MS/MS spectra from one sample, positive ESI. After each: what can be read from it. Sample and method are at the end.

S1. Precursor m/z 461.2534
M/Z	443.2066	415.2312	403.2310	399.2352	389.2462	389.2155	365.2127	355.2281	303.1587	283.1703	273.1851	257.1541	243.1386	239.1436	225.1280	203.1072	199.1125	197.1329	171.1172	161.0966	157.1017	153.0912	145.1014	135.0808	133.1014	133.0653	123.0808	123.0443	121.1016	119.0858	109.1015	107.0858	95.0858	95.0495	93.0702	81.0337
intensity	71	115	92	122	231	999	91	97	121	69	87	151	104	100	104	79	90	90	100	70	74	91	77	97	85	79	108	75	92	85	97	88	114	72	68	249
Ion formula C26H37O7+; adduct and structure open. A better scan would help confirm this. Retention 989 s.

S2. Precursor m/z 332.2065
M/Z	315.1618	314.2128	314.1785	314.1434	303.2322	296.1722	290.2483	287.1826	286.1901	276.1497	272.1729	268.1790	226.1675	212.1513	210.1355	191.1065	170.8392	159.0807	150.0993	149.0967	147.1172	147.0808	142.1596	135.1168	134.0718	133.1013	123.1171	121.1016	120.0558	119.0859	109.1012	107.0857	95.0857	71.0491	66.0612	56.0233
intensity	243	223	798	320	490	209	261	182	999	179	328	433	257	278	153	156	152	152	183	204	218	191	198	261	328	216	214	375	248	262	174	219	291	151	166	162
Ion formula C16H30NO6+; adduct and structure open. A better scan would help confirm this. Retention 989 s.

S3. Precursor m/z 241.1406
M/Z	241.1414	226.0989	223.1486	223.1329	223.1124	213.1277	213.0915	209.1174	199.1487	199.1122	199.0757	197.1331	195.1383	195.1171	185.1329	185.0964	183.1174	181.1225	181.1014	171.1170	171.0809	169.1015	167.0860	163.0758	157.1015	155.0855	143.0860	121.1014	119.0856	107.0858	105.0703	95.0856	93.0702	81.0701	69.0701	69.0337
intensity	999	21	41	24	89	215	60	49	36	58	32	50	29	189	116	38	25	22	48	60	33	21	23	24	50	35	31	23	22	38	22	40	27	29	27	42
By mass alone: 69.0701 C5H9+. Retention 990 s.

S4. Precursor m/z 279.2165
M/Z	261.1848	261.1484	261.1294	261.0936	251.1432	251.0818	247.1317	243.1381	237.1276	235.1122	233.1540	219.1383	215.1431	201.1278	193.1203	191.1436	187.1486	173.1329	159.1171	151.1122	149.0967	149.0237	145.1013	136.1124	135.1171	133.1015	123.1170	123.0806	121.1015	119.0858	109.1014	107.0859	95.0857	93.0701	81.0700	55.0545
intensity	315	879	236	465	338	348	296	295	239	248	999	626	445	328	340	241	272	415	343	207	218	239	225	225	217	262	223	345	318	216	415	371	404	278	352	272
Tentative composition C14H31O5+. The call may need more than this one scan. Retention 993 s.

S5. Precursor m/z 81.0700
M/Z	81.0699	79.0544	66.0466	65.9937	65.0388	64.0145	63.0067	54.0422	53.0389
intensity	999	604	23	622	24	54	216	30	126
Ion formula C6H9+; adduct and structure open. Possibly formed in the source. Retention 1004 s.

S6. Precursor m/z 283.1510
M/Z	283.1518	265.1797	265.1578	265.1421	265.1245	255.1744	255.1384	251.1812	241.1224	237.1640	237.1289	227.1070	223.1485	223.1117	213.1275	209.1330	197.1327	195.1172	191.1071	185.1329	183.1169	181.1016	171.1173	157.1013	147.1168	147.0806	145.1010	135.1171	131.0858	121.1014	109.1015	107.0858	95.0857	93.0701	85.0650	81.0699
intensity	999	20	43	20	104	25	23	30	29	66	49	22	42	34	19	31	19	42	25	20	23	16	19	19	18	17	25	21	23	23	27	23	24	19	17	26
By mass alone: 171.1173 C13H15+, 157.1013 C12H13+, 147.1168 C11H15+, 145.1010 C11H13+, 131.0858 C10H11+, 121.1014 C9H13+, 109.1015 C8H13+, 107.0858 C8H11+, 95.0857 C7H11+, 93.0701 C7H9+, 81.0699 C6H9+. Retention 1012 s.

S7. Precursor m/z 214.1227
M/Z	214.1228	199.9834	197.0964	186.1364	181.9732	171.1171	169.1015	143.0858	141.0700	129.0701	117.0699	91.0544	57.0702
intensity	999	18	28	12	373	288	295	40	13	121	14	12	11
Ion formula C14H16NO+; adduct and structure open. Estimated probability 1.00. Retention 1019 s.
Peak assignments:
129.0701 C10H9+
143.0858 C11H11+
169.1015 C13H13+
171.1171 C13H15+
197.0964 C14H13O+
214.1228 C14H16NO+ (precursor)

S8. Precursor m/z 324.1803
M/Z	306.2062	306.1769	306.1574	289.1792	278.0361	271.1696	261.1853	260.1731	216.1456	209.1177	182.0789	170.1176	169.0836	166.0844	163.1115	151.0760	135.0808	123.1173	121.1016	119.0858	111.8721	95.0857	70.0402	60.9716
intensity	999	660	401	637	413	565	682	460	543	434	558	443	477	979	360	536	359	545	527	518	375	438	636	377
Tentative composition C17H26NO5+. Another ion of the same compound would help confirm this. Retention 1027 s.

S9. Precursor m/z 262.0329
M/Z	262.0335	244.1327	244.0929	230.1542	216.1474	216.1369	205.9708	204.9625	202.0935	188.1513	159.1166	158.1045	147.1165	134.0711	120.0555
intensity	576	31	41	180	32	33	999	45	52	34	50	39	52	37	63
C11H13NNaOS2+; most likely C11H13NOS2 as [M+Na]+. No structure assigned. Class: Benzothiazoles. Another ion of the same compound would help confirm this. Estimated probability 0.88. Retention 1034 s.
Peak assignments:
205.9708 C7H5NNaOS2+
262.0335 C11H13NNaOS2+ (precursor)

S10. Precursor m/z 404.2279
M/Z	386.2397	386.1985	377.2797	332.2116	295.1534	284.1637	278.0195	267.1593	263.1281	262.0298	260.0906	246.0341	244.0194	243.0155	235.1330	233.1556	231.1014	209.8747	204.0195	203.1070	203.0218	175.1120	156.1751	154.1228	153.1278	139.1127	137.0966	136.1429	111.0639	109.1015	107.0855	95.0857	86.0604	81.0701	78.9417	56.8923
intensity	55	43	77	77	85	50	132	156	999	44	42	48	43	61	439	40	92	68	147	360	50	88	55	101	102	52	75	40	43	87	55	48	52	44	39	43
By mass alone: 156.1751 C10H22N+, 153.1278 C10H17O+, 139.1127 C9H15O+, 137.0966 C9H13O+, 109.1015 C8H13+, 107.0855 C8H11+, 86.0604 C4H8NO+. Retention 1035 s.

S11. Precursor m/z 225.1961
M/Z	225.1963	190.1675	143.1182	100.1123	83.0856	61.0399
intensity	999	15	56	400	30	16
[M+H]+ of C13H24N2O, probably Dicyclohexylurea, O=C(NC1CCCCC1)NC1CCCCC1. Estimated probability 0.83. Retention 1040 s.
Peak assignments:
83.0856 C6H11+ (*C1CCCCC1)
100.1123 C6H14N+ (*NC1CCCCC1)
143.1182 C7H15N2O+ (*NC(=O)NC1CCCCC1)
225.1963 C13H25N2O+ (precursor)
Ranked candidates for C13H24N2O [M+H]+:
Dicyclohexylurea, O=C(NC1CCCCC1)NC1CCCCC1: 0.83
none of these: 0.17

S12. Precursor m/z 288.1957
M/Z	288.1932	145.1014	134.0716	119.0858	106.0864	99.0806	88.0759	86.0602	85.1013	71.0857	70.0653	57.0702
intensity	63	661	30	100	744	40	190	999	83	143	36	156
Tentative composition C18H26NO2+. Estimated probability 0.51. Retention 1047 s.
Peak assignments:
57.0702 C4H9+
71.0857 C5H11+
85.1013 C6H13+
86.0602 C4H8NO+
88.0759 C4H10NO+
99.0806 C6H11O+
106.0864 C4H12NO2+
119.0858 C9H11+
145.1014 C11H13+
288.1932 C18H26NO2+ (precursor)

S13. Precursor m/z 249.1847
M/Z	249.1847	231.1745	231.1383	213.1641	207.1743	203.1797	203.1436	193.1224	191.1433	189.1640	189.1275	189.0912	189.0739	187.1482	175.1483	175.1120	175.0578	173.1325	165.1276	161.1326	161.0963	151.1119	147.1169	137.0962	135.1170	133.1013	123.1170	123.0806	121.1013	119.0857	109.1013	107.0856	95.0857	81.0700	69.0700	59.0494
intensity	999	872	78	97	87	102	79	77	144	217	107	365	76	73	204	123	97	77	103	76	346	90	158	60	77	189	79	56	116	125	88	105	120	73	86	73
C16H25O2+; most likely C16H24O2 as [M+H]+. No structure assigned. Estimated probability 0.77. Retention 1081 s.
Peak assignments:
59.0494 C3H7O+
69.0700 C5H9+
81.0700 C6H9+
95.0857 C7H11+
107.0856 C8H11+
109.1013 C8H13+
119.0857 C9H11+
121.1013 C9H13+
123.0806 C8H11O+
123.1170 C9H15+
133.1013 C10H13+
135.1170 C10H15+
137.0962 C9H13O+
147.1169 C11H15+
151.1119 C10H15O+
161.0963 C11H13O+
161.1326 C12H17+
165.1276 C11H17O+
173.1325 C13H17+
175.1120 C12H15O+
175.1483 C13H19+
187.1482 C14H19+
189.1275 C13H17O+
189.1640 C14H21+
191.1433 C13H19O+
193.1224 C12H17O2+
203.1436 C14H19O+
203.1797 C15H23+
207.1743 C14H23O+
213.1641 C16H21+
231.1745 C16H23O+
249.1847 C16H25O2+ (precursor)

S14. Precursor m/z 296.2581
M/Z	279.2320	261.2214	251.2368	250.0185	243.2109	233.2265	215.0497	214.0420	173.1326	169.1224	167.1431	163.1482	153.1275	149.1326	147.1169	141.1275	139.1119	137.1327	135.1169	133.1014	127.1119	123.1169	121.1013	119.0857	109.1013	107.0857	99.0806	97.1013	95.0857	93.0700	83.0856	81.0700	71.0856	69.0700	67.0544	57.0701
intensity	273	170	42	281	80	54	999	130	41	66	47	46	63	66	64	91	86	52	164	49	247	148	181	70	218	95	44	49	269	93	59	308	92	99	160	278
Ion formula C18H34NO2+; adduct and structure open. Estimated probability 1.00. Retention 1115 s.
Peak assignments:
57.0701 C4H9+
67.0544 C5H7+
69.0700 C5H9+
71.0856 C5H11+
81.0700 C6H9+
83.0856 C6H11+
93.0700 C7H9+
95.0857 C7H11+
97.1013 C7H13+
99.0806 C6H11O+
107.0857 C8H11+
109.1013 C8H13+
119.0857 C9H11+
121.1013 C9H13+
123.1169 C9H15+
127.1119 C8H15O+
133.1014 C10H13+
135.1169 C10H15+
137.1327 C10H17+
139.1119 C9H15O+
141.1275 C9H17O+
147.1169 C11H15+
149.1326 C11H17+
153.1275 C10H17O+
163.1482 C12H19+
167.1431 C11H19O+
169.1224 C10H17O2+
233.2265 C17H29+
243.2109 C18H27+
251.2368 C17H31O+
261.2214 C18H29O+
279.2320 C18H31O2+

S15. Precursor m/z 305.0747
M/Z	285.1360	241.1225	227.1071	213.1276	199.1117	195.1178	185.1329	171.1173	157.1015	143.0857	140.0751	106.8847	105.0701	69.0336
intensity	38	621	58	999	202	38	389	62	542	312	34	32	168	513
By mass alone: 105.0701 C8H9+. Ranked ion formulas (unconfirmed): C16H18O2PS+, score 0.21. Retention 1124 s.

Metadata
MS platform: Q Exactive HF
Preparation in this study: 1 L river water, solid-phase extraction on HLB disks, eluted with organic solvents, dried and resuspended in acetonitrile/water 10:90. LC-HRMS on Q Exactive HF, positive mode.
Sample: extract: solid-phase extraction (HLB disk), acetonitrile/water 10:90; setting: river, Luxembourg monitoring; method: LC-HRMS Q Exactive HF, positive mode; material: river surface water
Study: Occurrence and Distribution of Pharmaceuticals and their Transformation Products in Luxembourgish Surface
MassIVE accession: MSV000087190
